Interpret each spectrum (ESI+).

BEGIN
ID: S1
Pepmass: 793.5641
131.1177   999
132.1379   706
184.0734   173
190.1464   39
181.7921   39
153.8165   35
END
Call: By mass alone: 132.1379 C7H18NO+, 131.1177 C6H15N2O+. No formula scored well. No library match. Observed at 850 s. Energy setting: 30.

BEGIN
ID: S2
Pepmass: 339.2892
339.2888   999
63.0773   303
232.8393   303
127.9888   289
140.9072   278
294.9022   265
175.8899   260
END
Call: Tentative composition C21H39O3+. A better scan would help confirm this. Some main peaks are unassigned, so the spectrum may be mixed. Observed at 852 s. Energy setting: 30.

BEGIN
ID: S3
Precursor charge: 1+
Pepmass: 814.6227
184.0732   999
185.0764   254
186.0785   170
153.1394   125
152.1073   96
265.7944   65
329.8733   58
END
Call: Probably PC 38:3, C46H86NO8P, as [M+H]+. The selected precursor is its M+2 isotope peak. Observed at 852 s. Energy setting: 30.

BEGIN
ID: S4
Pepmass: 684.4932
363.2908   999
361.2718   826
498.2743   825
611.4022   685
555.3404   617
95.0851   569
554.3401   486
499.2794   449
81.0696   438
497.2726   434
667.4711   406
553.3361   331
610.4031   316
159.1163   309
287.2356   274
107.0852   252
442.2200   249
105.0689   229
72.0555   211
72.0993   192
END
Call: By mass alone: 159.1163 C12H15+, 107.0852 C8H11+, 95.0851 C7H11+, 81.0696 C6H9+, 72.0555 C2H6N3+. No formula scored well. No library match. Observed at 852 s. Energy setting: 30.

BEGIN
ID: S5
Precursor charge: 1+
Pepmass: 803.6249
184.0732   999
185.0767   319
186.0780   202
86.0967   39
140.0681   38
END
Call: Tentative composition C44H88N2O8P+. This ion alone may not settle the call. Observed at 852 s. Energy setting: 30.
Peak formulas, by exact mass: 184.0732 C5H15NO4P+

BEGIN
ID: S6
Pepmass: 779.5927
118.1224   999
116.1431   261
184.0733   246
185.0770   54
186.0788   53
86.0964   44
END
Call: By mass alone: 118.1224 C6H16NO+, 116.1431 C7H18N+. No formula scored well. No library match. Observed at 853 s. Energy setting: 30.

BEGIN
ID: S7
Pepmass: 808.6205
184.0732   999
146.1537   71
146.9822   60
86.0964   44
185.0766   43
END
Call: Tentative composition C47H87NO7P+. Observed at 853 s. Energy setting: 30.
Peak formulas, by exact mass: 86.0964 C5H12N+; 146.1537 C8H20NO+; 184.0732 C5H15NO4P+

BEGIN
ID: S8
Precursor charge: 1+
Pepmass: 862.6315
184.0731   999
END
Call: C50H89NO8P+; most likely C50H88NO8P as [M+H]+. No structure assigned. Observed at 853 s. Energy setting: 30.
Peak formulas, by exact mass: 184.0731 C5H15NO4P+

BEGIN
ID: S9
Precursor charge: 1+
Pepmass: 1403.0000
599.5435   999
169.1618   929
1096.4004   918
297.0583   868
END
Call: Tentative composition C72H132N13O14+. Some main peaks are unassigned, so the spectrum may be mixed. Observed at 854 s. Energy setting: 30.

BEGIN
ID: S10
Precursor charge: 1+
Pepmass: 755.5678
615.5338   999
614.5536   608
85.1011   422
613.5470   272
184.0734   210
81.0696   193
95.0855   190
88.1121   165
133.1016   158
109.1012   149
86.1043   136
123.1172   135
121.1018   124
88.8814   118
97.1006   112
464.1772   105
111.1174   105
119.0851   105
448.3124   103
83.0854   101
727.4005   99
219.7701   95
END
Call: Tentative composition C42H80N2O7P+. This ion alone may not settle the call. Observed at 854 s. Energy setting: 30.
Peak formulas, by exact mass: 81.0696 C6H9+; 83.0854 C6H11+; 85.1011 C6H13+; 88.1121 C5H14N+; 95.0855 C7H11+; 97.1006 C7H13+; 109.1012 C8H13+; 111.1174 C8H15+; 119.0851 C9H11+; 121.1018 C9H13+; 123.1172 C9H15+; 133.1016 C10H13+; 184.0734 C5H15NO4P+; 615.5338 C40H71O4+

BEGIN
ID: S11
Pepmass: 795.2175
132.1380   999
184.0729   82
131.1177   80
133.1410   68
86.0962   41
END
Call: By mass alone: 132.1380 C7H18NO+, 131.1177 C6H15N2O+. No formula scored well. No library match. Observed at 854 s. Energy setting: 30.

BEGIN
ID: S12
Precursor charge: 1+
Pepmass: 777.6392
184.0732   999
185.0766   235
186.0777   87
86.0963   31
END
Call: Tentative composition C43H88N2O7P+. The selected precursor is its M+2 isotope peak. Observed at 854 s. Energy setting: 30.

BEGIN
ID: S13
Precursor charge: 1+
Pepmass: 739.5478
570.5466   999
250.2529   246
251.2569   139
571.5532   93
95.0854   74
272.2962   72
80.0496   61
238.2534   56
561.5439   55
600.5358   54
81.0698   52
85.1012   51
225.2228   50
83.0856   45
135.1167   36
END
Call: Tentative composition C42H77NO7P+. The selected precursor is its M+1 isotope peak. Observed at 855 s. Energy setting: 30.

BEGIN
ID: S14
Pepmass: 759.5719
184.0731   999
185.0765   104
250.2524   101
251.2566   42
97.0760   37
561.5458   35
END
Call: Probably PC 34:2, C42H80NO8P, as [M+H]+. The selected precursor is its M+1 isotope peak. Observed at 855 s. Energy setting: 30.

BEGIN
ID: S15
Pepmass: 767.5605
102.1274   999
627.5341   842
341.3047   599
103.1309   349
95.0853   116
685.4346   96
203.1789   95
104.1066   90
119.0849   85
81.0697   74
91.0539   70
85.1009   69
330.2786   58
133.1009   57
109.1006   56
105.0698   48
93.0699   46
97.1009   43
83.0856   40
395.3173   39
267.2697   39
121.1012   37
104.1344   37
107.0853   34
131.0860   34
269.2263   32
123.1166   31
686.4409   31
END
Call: By mass alone: 133.1009 C10H13+, 119.0849 C9H11+, 109.1006 C8H13+, 104.1066 C5H14NO+, 102.1274 C6H16N+, 95.0853 C7H11+, 91.0539 C7H7+, 85.1009 C6H13+, 81.0697 C6H9+. No formula scored well. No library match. Observed at 855 s. Energy setting: 30.

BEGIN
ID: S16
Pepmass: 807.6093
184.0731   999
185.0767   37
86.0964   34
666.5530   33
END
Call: Tentative composition C47H85NO7P+. The spectrum may be mixed. Observed at 855 s. Energy setting: 30.

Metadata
Acquired on: Thermo Orbitrap ID-X Tribrid
Run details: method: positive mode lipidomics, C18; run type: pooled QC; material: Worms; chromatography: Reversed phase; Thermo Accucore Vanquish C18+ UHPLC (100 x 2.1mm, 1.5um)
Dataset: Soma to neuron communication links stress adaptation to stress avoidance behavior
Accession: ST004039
